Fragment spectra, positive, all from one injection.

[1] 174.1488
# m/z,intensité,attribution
58.066,12.04,C3H8N+
86.007,2.40,
88.022,34.01,
92.022,9.47,
98.097,97.22,C6H12N+ loss of C3H8O2
114.953,4.97,
130.032,27.37,
156.138,100.00,C9H18NO+ loss of H2O
157.142,2.65,
174.149,2.49,C9H20NO2+ (precursor)
ID: Composition C9H20NO2+; not identified further. It comes off at 358 s.
Possible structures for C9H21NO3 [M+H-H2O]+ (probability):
Triisopropanolamine, CC(O)CN(CC(C)O)CC(C)O, p=0.30
other, p=0.70

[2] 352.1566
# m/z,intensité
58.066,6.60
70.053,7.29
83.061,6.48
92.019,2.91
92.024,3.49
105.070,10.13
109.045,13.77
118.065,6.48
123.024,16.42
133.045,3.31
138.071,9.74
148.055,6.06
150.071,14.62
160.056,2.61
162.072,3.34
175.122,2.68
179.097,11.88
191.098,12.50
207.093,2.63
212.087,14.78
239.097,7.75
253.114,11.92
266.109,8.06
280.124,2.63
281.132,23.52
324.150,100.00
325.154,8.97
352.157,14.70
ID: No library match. No confident formula. Fragments with one fitting formula: 118.065 C8H8N+, 105.070 C8H9+, 83.061 C4H7N2+, 58.066 C3H8N+. It comes off at 361 s.

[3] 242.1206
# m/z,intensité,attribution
54.010,1.78,
64.002,1.46,
81.070,2.94,C6H9+
83.086,1.66,C6H11+
92.018,2.20,
92.023,4.64,
98.940,3.39,
98.975,12.94,
106.065,32.74,C7H8N+
116.986,3.27,
126.876,1.88,
140.003,1.85,
196.079,3.52,C10H14NOS+ loss of C2H6O
201.044,2.79,
214.089,6.88,
242.120,100.00,C12H20NO2S+ (precursor)
ID: Ion formula probably C12H20NO2S+. The call may need more than this one scan. It comes off at 357 s.

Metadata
Mass spectrometer: Q-Exactive MS
Study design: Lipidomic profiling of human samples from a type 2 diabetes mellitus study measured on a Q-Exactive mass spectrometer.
Sample: run type: pooled QC
Dataset: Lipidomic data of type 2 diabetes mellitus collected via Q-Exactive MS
